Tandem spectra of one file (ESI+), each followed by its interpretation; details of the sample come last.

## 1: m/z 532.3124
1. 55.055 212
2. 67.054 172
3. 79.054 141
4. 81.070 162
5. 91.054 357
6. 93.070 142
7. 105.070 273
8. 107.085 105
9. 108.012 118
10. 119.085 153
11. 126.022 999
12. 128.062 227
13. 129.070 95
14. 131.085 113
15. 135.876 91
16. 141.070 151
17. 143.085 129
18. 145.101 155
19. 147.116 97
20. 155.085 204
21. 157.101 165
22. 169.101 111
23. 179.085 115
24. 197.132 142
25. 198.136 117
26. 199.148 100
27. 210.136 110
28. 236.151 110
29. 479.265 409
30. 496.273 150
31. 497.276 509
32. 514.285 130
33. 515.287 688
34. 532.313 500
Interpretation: Tentative composition C26H47N2O7S+. What was isolated is the M+1 isotope of that ion. RT 7.1 min. Energy setting: 53.

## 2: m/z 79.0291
1. 52.019 999 (C3H2N+ (loss of HCN))
2. 63.998 98
Interpretation: C4H3N2+; most likely C4H2N2 as [M+H]+. No structure assigned. RT 7.1 min. Energy setting: 53.
Structure candidates for C4H2N2 [M+H]+, most likely first: fumaronitrile, N#CC=CC#N (0.37); not listed (0.63)

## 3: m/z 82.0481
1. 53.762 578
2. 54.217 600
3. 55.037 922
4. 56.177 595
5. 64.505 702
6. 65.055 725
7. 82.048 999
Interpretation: Ion formula C4H5N2+; adduct and structure open. What was isolated is the M+1 isotope of that ion. RT 7.1 min. Energy setting: 53.

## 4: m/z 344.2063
1. 55.055 201 (C4H7+)
2. 57.034 36
3. 57.058 46
4. 58.065 35
5. 60.081 80 (C3H10N+)
6. 65.982 32
7. 67.054 201 (C5H7+)
8. 69.070 109 (C5H9+)
9. 70.065 27
10. 72.081 639 (C4H10N+)
11. 81.070 37
12. 84.081 55 (C5H10N+)
13. 85.028 722 (C4H5O2+)
14. 86.097 999 (C5H12N+)
15. 91.054 109 (C7H7+)
16. 92.001 64
17. 92.006 44
18. 95.085 337 (C7H11+)
19. 109.101 54 (C8H13+)
20. 119.086 101 (C9H11+)
21. 123.111 31
22. 136.828 36
23. 137.096 52 (C9H13O+)
24. 147.080 49 (C10H11O+)
25. 156.820 36
26. 165.092 32
27. 185.165 245
28. 213.160 639
29. 271.934 33
30. 295.687 33
31. 344.208 779 (C17H30NO6+ (precursor))
Interpretation: Tentatively the lipid CAR 10:2;O2 (C17H29NO6, [M+H]+). The spectrum may be mixed. RT 7.0 min. Energy setting: 53.

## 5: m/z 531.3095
1. 55.055 240 (C4H7+)
2. 67.055 155 (C5H7+)
3. 79.054 178 (C6H7+)
4. 81.070 128 (C6H9+)
5. 91.054 347 (C7H7+)
6. 93.070 155 (C7H9+)
7. 95.086 107 (C7H11+)
8. 105.070 275 (C8H9+)
9. 115.054 90 (C9H7+)
10. 119.086 99 (C9H11+)
11. 126.022 999 (C2H8NO3S+)
12. 128.062 194 (C10H8+•)
13. 129.070 200 (C10H9+)
14. 131.086 102 (C10H11+)
15. 141.070 180 (C11H9+)
16. 142.078 225 (C11H10+•)
17. 143.086 145 (C11H11+)
18. 153.070 120
19. 155.085 206 (C12H11+)
20. 157.101 154 (C12H13+)
21. 159.117 92 (C12H15+)
22. 167.086 120
23. 169.101 125 (C13H13+)
24. 179.086 94
25. 183.117 100 (C14H15+)
26. 197.133 138 (C15H17+)
27. 199.149 110 (C15H19+)
28. 208.064 133 (C7H14NO4S+)
29. 209.133 107
30. 227.143 97 (C16H19O+)
31. 235.147 99
32. 460.250 121 (C23H40O7S+•)
33. 478.263 474 (C26H40NO5S+ (loss of 2 H2O + NH3))
34. 496.273 537 (C26H42NO6S+ (loss of H2O + NH3))
35. 514.284 749 (C26H44NO7S+ (loss of NH3))
36. 531.310 441 (C26H47N2O7S+ (precursor))
Interpretation: C26H47N2O7S+; most likely C26H43NO7S as [M+NH4]+. No structure assigned. A better scan would help confirm this. RT 7.1 min. Energy setting: 53.
Structure candidates for C26H43NO7S [M+NH4]+, most likely first: 7-oxo-taurodeoxycholate, CC(CCC(=O)NCCS(=O)(=O)O)C1CCC2C3C(=O)CC4CC(O)CCC4(C)C3CC(O)C12C (0.15); CC(CCC(=O)NCCS(=O)(=O)O)C1CCC2C3C(=O)C(O)C4CC(O)CCC4(C)C3CCC12C (in silico) (0.08); not listed (0.77)

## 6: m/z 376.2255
1. 54.907 88
2. 56.050 202 (C3H6N+)
3. 61.011 433 (C2H5S+)
4. 69.070 97 (C5H9+)
5. 70.065 386 (C4H8N+)
6. 86.096 999 (C5H12N+)
7. 92.005 119
8. 103.054 180 (C8H7+)
9. 104.053 192 (C4H10NS+)
10. 116.071 197 (C5H10NO2+)
11. 120.081 584 (C8H10N+)
12. 172.116 128 (C9H18NS+)
13. 199.180 128 (C11H23N2O+)
14. 217.138 96 (C10H21N2OS+)
15. 227.175 236 (C12H23N2O2+)
16. 245.132 295 (C11H21N2O2S+)
17. 261.160 110 (C15H21N2O2+)
18. 376.225 327 (C17H34N3O4S+ (precursor))
Interpretation: C17H34N3O4S+; most likely C17H33N3O4S as [M+H]+. No structure assigned. RT 7.0 min. Energy setting: 53.

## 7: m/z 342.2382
1. 57.073 24
2. 69.070 48 (C5H9+)
3. 70.065 999 (C4H8N+)
4. 86.097 894 (C5H12N+)
5. 92.001 57
6. 104.113 26
7. 109.897 25
8. 116.071 672 (C5H10NO2+)
9. 183.150 30
10. 199.181 91 (C11H23N2O+)
11. 211.145 59 (C11H19N2O2+)
12. 227.175 310 (C12H23N2O2+)
13. 310.125 29
14. 342.238 117 (C17H32N3O4+ (precursor))
Interpretation: Tentatively Ile-Ile-Pro, CCC(C)C(N)C(=O)NC(C(=O)N1CCCC1C(=O)O)C(C)CC or a related isomer (C17H31N3O4, [M+H]+). Likely class: Carboxylic acids and derivatives. RT 7.0 min. Energy setting: 53.
Structure candidates for C17H31N3O4 [M+H]+, most likely first: Ile-Ile-Pro, CCC(C)C(N)C(=O)NC(C(=O)N1CCCC1C(=O)O)C(C)CC (0.25); Ile-Leu-Pro, CCC(C)C(N)C(=O)NC(CC(C)C)C(=O)N1CCCC1C(=O)O (0.08); Leu-Ile-Pro, CCC(C)C(NC(=O)C(N)CC(C)C)C(=O)N1CCCC1C(=O)O (0.05); Leu-Leu-Pro, CC(C)CC(N)C(=O)NC(CC(C)C)C(=O)N1CCCC1C(=O)O (0.05); not listed (0.57)

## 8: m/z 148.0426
1. 54.076 238
2. 58.995 999 (C2H3S+ (loss of C3H7NO2))
3. 85.011 382 (C4H5S+ (loss of CH5NO2))
4. 102.038 290 (C4H8NS+ (loss of CH2O2))
5. 117.958 221
6. 141.023 237
Interpretation: C5H10NO2S+; most likely C5H9NO2S as [M+H]+. No structure assigned. Likely class: Carboxylic acids and derivatives. RT 7.0 min. Energy setting: 53.

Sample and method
Acquired on: Thermo Q Exactive Orbitrap
Run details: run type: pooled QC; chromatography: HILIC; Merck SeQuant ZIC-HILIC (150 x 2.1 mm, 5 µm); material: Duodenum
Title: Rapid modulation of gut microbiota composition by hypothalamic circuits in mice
